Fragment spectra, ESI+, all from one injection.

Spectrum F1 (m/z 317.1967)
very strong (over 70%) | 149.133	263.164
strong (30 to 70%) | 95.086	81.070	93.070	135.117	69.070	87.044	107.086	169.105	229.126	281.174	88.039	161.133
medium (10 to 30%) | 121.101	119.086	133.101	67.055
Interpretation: Likely formula C16H28O6 ([M+H]+, ion C16H29O6+). RT = 3.6 min.
Fragment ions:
m/z 67.055 C5H7+
m/z 69.070 C5H9+
m/z 81.070 C6H9+
m/z 87.044 C4H7O2+
m/z 93.070 C7H9+
m/z 95.086 C7H11+
m/z 107.086 C8H11+
m/z 119.086 C9H11+
m/z 121.101 C9H13+
m/z 133.101 C10H13+
m/z 135.117 C10H15+
m/z 149.133 C11H17+
m/z 161.133 C12H17+
m/z 263.164 C16H23O3+ (3 H2O lost)
m/z 281.174 C16H25O4+ (2 H2O lost)

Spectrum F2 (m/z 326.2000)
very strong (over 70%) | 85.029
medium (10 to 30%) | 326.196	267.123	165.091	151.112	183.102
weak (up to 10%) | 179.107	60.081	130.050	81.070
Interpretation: By mass alone: 85.029 C4H5O2+, 60.081 C3H10N+. Candidate ion formulas, none certain: C14H32NO5S+, score 0.10. RT = 3.7 min

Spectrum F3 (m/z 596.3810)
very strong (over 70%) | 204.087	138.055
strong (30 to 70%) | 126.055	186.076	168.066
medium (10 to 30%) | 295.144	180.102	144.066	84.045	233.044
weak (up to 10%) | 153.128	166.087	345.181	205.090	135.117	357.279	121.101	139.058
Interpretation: [M+H]+ of C32H53NO9; a weak lead is CC(=O)NC1C(OC2CC3C4CCC(C(C)CCC(=O)O)C4(C)CCC3C3(C)CCC(O)CC23)OC(CO)C(O)C1O or something close to it. Class: Steroids and steroid derivatives. RT = 3.7 min.
Fragment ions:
m/z 84.045 C4H6NO+
m/z 121.101 C9H13+
m/z 126.055 C6H8NO2+
m/z 135.117 C10H15+
m/z 138.055 C7H8NO2+
m/z 144.066 C6H10NO3+
m/z 153.128 C10H17O+
m/z 166.087 C9H12NO2+
m/z 168.066 C8H10NO3+
m/z 180.102 C10H14NO2+
m/z 186.076 C8H12NO4+
m/z 204.087 C8H14NO5+
m/z 233.044 C12H9O5+
m/z 357.279 C24H37O2+
Possible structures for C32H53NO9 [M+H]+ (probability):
CC(=O)NC1C(OC2CC3C4CCC(C(C)CCC(=O)O)C4(C)CCC3C3(C)CCC(O)CC23)OC(CO)C(O)C1O, p=11%
CC(=O)NC1C(OC2CCC3(C)C(C2)CC(O)C2C3CCC3(C)C(C(C)CCC(=O)O)CCC23)OC(CO)C(O)C1O, p=8%
CC(=O)NC1C(OC2CC3CC(O)CCC3(C)C3CCC4(C)C(C(C)CCC(=O)O)CCC4C23)OC(CO)C(O)C1O, p=5%
CC(=O)NC1C(OC2CCC3(C)C(CCC4C3CC(O)C3(C)C(C(C)CCC(=O)O)CCC43)C2)OC(CO)C(O)C1O, p=5%
CC(=O)NC1C(OC2CCC3(C)C(C2)C(O)CC2C4CCC(C(C)CCC(=O)O)C4(C)CCC23)OC(CO)C(O)C1O, p=4%
none of these, p=67%

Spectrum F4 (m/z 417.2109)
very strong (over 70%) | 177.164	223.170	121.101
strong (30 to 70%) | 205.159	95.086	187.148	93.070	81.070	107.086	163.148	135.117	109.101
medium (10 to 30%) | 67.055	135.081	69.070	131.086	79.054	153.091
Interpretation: Tentative composition C20H33O9+. RT = 3.7 min.
Fragment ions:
m/z 67.055 C5H7+
m/z 69.070 C5H9+
m/z 79.054 C6H7+
m/z 81.070 C6H9+
m/z 93.070 C7H9+
m/z 95.086 C7H11+
m/z 107.086 C8H11+
m/z 109.101 C8H13+
m/z 121.101 C9H13+
m/z 131.086 C10H11+
m/z 135.081 C9H11O+
m/z 135.117 C10H15+
m/z 153.091 C9H13O2+
m/z 163.148 C12H19+
m/z 177.164 C13H21+
m/z 187.148 C14H19+
m/z 205.159 C14H21O+
m/z 223.170 C14H23O2+

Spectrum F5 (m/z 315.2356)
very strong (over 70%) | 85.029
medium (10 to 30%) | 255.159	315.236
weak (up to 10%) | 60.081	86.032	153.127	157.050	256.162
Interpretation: Tentative composition C17H32NO4+. The selected precursor is its M+1 isotope peak. RT = 3.7 min

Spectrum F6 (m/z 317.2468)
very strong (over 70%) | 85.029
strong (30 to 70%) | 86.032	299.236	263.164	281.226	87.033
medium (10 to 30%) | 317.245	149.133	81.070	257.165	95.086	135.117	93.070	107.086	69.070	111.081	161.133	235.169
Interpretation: Tentatively pregnenolone, CC(=O)C1CCC2C3CC=C4CC(O)CCC4(C)C3CCC12C (C21H32O2, [M+H]+). RT = 3.7 min.
Fragment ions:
m/z 69.070 C5H9+
m/z 81.070 C6H9+
m/z 85.029 C4H5O2+
m/z 93.070 C7H9+
m/z 95.086 C7H11+
m/z 107.086 C8H11+
m/z 111.081 C7H11O+
m/z 135.117 C10H15+
m/z 149.133 C11H17+
m/z 161.133 C12H17+
m/z 235.169 C15H23O2+ (C6H10 lost)
m/z 281.226 C21H29+ (2 H2O lost)
m/z 299.236 C21H31O+ (H2O lost)
m/z 317.245 C21H33O2+ precursor
Possible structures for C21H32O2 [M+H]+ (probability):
pregnenolone, CC(=O)C1CCC2C3CC=C4CC(O)CCC4(C)C3CCC12C, p=54%
none of these, p=46%

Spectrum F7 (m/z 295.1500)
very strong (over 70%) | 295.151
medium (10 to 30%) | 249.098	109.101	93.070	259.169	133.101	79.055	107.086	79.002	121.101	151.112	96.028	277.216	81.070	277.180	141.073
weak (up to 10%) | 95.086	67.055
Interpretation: Tentative composition C14H24NaO5+. This ion alone may not settle the call. RT = 3.6 min.
Fragment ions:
m/z 67.055 C5H7+
m/z 79.055 C6H7+
m/z 81.070 C6H9+
m/z 93.070 C7H9+
m/z 95.086 C7H11+
m/z 107.086 C8H11+
m/z 109.101 C8H13+
m/z 121.101 C9H13+
m/z 133.101 C10H13+
m/z 151.112 C10H15O+
m/z 295.151 C14H24NaO5+ precursor

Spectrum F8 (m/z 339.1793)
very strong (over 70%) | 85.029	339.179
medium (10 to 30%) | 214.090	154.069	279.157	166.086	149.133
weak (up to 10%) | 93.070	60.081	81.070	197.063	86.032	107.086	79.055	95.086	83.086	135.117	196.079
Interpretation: Tentative composition C16H28NaO6+. RT = 3.7 min.
Fragment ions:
m/z 79.055 C6H7+
m/z 81.070 C6H9+
m/z 83.086 C6H11+
m/z 85.029 C4H5O2+
m/z 93.070 C7H9+
m/z 95.086 C7H11+
m/z 107.086 C8H11+
m/z 135.117 C10H15+
m/z 149.133 C11H17+
m/z 279.157 C14H24NaO4+ (C2H4O2 lost)
m/z 339.179 C16H28NaO6+ precursor

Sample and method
Source: Homo sapiens
Mass spectrometer: Q Exactive
Extract: methanol
Method: C18 positive ESI, Q Exactive
Material: urine
Clinical group: healthy
Dataset: Amerindians UrbanizationGradient
